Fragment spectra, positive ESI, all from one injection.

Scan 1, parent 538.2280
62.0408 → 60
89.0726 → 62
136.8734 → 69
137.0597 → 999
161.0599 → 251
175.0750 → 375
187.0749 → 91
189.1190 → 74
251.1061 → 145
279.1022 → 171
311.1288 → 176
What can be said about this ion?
Tentatively Dehydrodiconiferyl alcohol 4-O-beta-D-glucopyranoside, COc1cc(C2Oc3c(OC)cc(C=CCO)cc3C2CO)ccc1OC1OC(CO)C(O)C(O)C1O or a related isomer (C26H32O11, [M+NH4]+). Eluted at 0.9 min.
Fragment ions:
311.1288 C19H19O4+
279.1022 C18H15O3+
251.1061 C17H15O2+
187.0749 C12H11O2+
175.0750 C11H11O2+
161.0599 C10H9O2+
137.0597 C8H9O2+
Possible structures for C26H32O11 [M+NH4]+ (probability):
Dehydrodiconiferyl alcohol 4-O-beta-D-glucopyranoside, COc1cc(C2Oc3c(OC)cc(C=CCO)cc3C2CO)ccc1OC1OC(CO)C(O)C(O)C1O 0.63
COc1cc(C2Oc3c(OC)cc(C=CCOC4OC(CO)C(O)C(O)C4O)cc3C2CO)ccc1O 0.22
none of these 0.15

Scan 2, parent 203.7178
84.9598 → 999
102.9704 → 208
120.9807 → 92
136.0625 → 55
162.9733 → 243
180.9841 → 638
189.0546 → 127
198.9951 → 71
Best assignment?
Likely inorganic or metal-containing ion. Eluted at 6.3 min.

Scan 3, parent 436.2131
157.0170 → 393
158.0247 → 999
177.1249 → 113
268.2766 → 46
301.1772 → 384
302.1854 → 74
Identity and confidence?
Candidate ion formulas, none certain: C21H35NNaO5S+, score 0.17. Eluted at 3.9 min.

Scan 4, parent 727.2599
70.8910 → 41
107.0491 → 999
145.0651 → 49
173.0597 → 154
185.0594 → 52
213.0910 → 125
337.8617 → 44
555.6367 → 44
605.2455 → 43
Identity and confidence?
Ion formula probably C37H43O15+. Eluted at 3.9 min.
Fragment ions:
213.0910 C14H13O2+
185.0594 C12H9O2+
173.0597 C11H9O2+
145.0651 C10H9O+
107.0491 C7H7O+
Possible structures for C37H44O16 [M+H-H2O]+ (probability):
CC(=O)OC(C)C(O)(Cc1ccc(O)cc1)C(=O)OC(C)C(O)(Cc1ccc(O)cc1)C(=O)OCc1ccc(OC2OC(CO)C(O)C(O)C2O)cc1 0.13
none of these 0.87

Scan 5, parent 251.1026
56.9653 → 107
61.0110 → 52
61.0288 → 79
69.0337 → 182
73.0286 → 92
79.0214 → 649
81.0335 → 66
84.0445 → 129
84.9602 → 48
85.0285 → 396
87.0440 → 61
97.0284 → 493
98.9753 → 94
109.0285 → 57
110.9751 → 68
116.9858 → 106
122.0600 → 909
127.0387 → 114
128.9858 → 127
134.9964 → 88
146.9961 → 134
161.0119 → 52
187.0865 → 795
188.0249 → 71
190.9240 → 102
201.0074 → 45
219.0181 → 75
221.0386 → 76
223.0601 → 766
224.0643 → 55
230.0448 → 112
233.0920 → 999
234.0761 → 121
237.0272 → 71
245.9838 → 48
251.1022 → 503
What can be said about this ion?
Ion C12H15N2O4+, likely [M+H]+ of C12H14N2O4; structure open. Eluted at 0.5 min.
Fragment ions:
251.1022 C12H15N2O4+ precursor
234.0761 C12H12NO4+ loss of NH3
233.0920 C12H13N2O3+ loss of H2O
187.0865 C11H11N2O+ loss of CH2O2 + H2O
127.0387 C6H7O3+
122.0600 C7H8NO+
109.0285 C6H5O2+
97.0284 C5H5O2+
87.0440 C4H7O2+
85.0285 C4H5O2+
84.0445 C4H6NO+
81.0335 C5H5O+
73.0286 C3H5O2+
69.0337 C4H5O+
61.0288 C2H5O2+

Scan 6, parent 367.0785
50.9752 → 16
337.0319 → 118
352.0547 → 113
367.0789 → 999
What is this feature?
Ion C18H16NaO7+, likely [M+Na]+ of C18H16O7; structure open. Eluted at 7.6 min.
Fragment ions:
367.0789 C18H16NaO7+ precursor
352.0547 C17H13NaO7+•
337.0319 C16H10NaO7+ loss of C2H6
Possible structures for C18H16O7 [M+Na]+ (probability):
Pachypodol, COc1cc(O)c2c(=O)c(OC)c(-c3ccc(O)c(OC)c3)oc2c1 0.38
Quercetin 3,5,3'-trimethyl ether, COc1cc(-c2oc3cc(O)cc(OC)c3c(=O)c2OC)ccc1O 0.05
COc1cc(-c2oc3ccc(OC)c(OC)c3c(=O)c2O)ccc1O 0.04
none of these 0.53

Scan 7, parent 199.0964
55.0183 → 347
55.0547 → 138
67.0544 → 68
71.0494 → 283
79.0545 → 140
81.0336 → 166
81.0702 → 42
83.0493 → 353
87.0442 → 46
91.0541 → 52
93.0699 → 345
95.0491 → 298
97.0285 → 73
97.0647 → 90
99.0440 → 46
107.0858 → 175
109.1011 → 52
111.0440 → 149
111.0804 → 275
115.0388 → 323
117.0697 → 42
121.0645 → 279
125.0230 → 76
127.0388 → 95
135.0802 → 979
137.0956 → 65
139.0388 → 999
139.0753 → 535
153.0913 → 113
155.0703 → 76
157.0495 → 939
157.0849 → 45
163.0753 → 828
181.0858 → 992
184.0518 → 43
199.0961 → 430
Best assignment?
Ion C10H15O4+, likely [M+H]+ of C10H14O4; structure open. This scan alone may not settle the call. Eluted at 1.0 min.
Fragment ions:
199.0961 C10H15O4+ precursor
181.0858 C10H13O3+ loss of H2O
163.0753 C10H11O2+ loss of 2 H2O
157.0495 C7H9O4+ loss of C3H6
155.0703 C8H11O3+ loss of C2H4O
153.0913 C9H13O2+ loss of CH2O2
139.0753 C8H11O2+ loss of C2H4O2
139.0388 C7H7O3+ loss of C3H8O
137.0956 C9H13O+ loss of CH2O3
135.0802 C9H11O+ loss of CH2O2 + H2O
127.0388 C6H7O3+ loss of C4H8O
125.0230 C6H5O3+ loss of C4H10O
121.0645 C8H9O+ loss of C2H6O3
117.0697 C9H9+ loss of CH6O4
115.0388 C5H7O3+ loss of C5H8O
111.0804 C7H11O+ loss of C3H4O3
111.0440 C6H7O2+ loss of C4H8O2
109.1011 C8H13+ loss of C2H2O4
107.0858 C8H11+ loss of C2H4O4
99.0440 C5H7O2+
97.0647 C6H9O+
97.0285 C5H5O2+
95.0491 C6H7O+
93.0699 C7H9+
91.0541 C7H7+
87.0442 C4H7O2+
83.0493 C5H7O+
81.0702 C6H9+
81.0336 C5H5O+
79.0545 C6H7+
71.0494 C4H7O+
67.0544 C5H7+
55.0547 C4H7+
55.0183 C3H3O+
Possible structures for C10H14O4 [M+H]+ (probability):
Decarestrictine A, CC1CC2OC2C=CC(O)CC(=O)O1 0.07
Cephalosporolide F, CC1CCC2(CC3OC(=O)CC3O2)O1 0.06
CC1CC2OC(C)CC(=O)C2C(=O)O1 0.03
none of these 0.84

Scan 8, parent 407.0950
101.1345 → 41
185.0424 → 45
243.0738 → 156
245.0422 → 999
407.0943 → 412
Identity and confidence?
Ion C17H20NaO10+, likely [M+Na]+ of C17H20O10; structure open. Eluted at 0.5 min.
Fragment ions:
407.0943 C17H20NaO10+ precursor
245.0422 C11H10NaO5+
185.0424 C6H10NaO5+
Possible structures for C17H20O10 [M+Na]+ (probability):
Calycanthoside, COc1cc2ccc(=O)oc2c(OC)c1OC1OC(CO)C(O)C(O)C1O 0.30
COc1cc2ccc(=O)oc2c(OC2OC(CO)C(O)C(O)C2O)c1OC 0.06
Tomenin, COc1cc2oc(=O)ccc2c(OC2OC(CO)C(O)C(O)C2O)c1OC 0.04
none of these 0.60

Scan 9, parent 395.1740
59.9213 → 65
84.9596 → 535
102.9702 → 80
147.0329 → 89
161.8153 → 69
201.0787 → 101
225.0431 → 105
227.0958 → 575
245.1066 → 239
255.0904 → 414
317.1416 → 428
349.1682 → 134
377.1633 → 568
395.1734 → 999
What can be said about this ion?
Mass differences fit H2O to 377.1633, CH2O2 to 349.1682. Eluted at 7.4 min.

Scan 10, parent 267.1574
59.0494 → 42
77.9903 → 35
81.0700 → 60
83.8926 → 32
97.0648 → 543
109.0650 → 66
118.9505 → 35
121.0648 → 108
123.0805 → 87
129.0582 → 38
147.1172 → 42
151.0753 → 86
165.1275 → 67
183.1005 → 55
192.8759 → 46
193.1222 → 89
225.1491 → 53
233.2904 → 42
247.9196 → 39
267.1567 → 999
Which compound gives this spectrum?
Fragments with one fitting formula: 165.1275 C11H17O+, 123.0805 C8H11O+, 121.0648 C8H9O+, 109.0650 C7H9O+, 97.0648 C6H9O+, 81.0700 C6H9+, 59.0494 C3H7O+. Eluted at 5.4 min.

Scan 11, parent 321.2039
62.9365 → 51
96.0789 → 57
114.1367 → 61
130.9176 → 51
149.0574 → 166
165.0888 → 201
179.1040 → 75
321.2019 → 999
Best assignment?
Ion formula probably C17H30NaO4+. Eluted at 5.8 min.
Fragment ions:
321.2019 C17H30NaO4+ precursor
179.1040 C9H16NaO2+
165.0888 C8H14NaO2+
149.0574 C7H10NaO2+

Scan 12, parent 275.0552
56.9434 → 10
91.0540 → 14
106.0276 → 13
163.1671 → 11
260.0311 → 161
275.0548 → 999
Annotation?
Ion C14H11O6+, likely [M+H]+ of C14H10O6; structure open. Eluted at 4.6 min.
Fragment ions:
275.0548 C14H11O6+ precursor
260.0311 C13H8O6+•
91.0540 C7H7+
Possible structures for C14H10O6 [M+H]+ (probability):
alloathyriol, COc1cc2c(=O)c3c(O)cc(O)cc3oc2cc1O 0.05
1,3,5-trihydroxy-2-methoxyxanthone, COc1c(O)cc2oc3c(O)cccc3c(=O)c2c1O 0.04
1,3,8-trihydroxy-2-methoxyxanthen-9-one, COc1c(O)cc2oc3cccc(O)c3c(=O)c2c1O 0.04
BR-Xanthone B, COc1c(O)cc(O)c2oc3c(O)cccc3c(=O)c12 0.04
none of these 0.83

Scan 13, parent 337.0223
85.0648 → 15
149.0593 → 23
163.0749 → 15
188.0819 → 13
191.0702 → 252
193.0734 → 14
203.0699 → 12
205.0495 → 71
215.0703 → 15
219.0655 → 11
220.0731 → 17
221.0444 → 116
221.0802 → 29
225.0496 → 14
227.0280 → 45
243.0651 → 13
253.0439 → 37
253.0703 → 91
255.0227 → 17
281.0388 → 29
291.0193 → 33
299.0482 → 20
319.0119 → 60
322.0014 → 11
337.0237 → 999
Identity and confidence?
Mass differences fit H2O to 319.0119. Fragments with one fitting formula: 85.0648 C5H9O+. Eluted at 5.1 min.

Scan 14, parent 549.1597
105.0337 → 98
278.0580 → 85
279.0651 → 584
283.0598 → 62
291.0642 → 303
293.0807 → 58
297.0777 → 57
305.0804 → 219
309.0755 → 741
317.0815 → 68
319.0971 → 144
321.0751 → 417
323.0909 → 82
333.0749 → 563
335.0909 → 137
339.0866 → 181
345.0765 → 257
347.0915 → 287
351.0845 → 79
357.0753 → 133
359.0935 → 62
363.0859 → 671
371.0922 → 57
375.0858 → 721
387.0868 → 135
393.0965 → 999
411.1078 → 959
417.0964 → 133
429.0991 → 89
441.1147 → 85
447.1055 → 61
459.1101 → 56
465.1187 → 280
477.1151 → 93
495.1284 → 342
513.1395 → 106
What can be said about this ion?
Composition C26H29O13+; not identified further. Eluted at 0.8 min.
Fragment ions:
513.1395 C26H25O11+ loss of 2 H2O
495.1284 C26H23O10+ loss of 3 H2O
465.1187 C25H21O9+ loss of CH8O4
417.0964 C24H17O7+
411.1078 C22H19O8+
387.0868 C23H15O6+
371.0922 C23H15O5+
339.0866 C19H15O6+
335.0909 C20H15O5+
323.0909 C19H15O5+
321.0751 C19H13O5+
319.0971 C20H15O4+
309.0755 C18H13O5+
305.0804 C19H13O4+
293.0807 C18H13O4+
291.0642 C18H11O4+
283.0598 C16H11O5+
279.0651 C17H11O4+
105.0337 C7H5O+

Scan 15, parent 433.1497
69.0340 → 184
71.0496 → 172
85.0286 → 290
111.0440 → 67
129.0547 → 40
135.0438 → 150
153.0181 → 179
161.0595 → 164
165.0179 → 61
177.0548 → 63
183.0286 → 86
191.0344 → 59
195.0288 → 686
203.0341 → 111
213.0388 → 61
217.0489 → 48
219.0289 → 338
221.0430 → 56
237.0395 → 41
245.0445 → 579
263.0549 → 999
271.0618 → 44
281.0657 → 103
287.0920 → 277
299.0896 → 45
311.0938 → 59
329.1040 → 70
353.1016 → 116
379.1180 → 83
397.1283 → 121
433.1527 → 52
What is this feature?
Ion C22H25O9+, likely [M+H]+ of C22H24O9; structure open. Eluted at 3.4 min.
Fragment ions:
433.1527 C22H25O9+ precursor
397.1283 C22H21O7+ loss of 2 H2O
379.1180 C22H19O6+ loss of 3 H2O
353.1016 C20H17O6+ loss of C2H8O3
287.0920 C16H15O5+
281.0657 C13H13O7+
263.0549 C13H11O6+
245.0445 C13H9O5+
237.0395 C11H9O6+
219.0289 C11H7O5+
217.0489 C12H9O4+
213.0388 C9H9O6+
203.0341 C11H7O4+
195.0288 C9H7O5+
191.0344 C10H7O4+
183.0286 C8H7O5+
177.0548 C10H9O3+
165.0179 C8H5O4+
161.0595 C10H9O2+
153.0181 C7H5O4+
135.0438 C8H7O2+
129.0547 C6H9O3+
111.0440 C6H7O2+
85.0286 C4H5O2+
71.0496 C4H7O+
69.0340 C4H5O+

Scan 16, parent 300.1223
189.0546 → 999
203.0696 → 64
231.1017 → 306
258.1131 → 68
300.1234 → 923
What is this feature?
Candidate ion formulas, none certain: C17H18NO4+, score 0.69. If right, neutral C17H17NO4, [M+H]+. If C17H18NO4+: fragments: 258.1131 C15H16NO3+, 231.1017 C14H15O3+, 203.0696 C12H11O3+, 189.0546 C11H9O3+. Eluted at 3.2 min.

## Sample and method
Acquired on: Q Exactive
Preparation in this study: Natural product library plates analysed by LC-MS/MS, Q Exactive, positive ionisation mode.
Sample: material: natural product library plate; method: Q Exactive, positive mode
Project: NIH NPAC ACONN Natural Products - Q-Exactive - Positive
Tags: Natural Products
Accession: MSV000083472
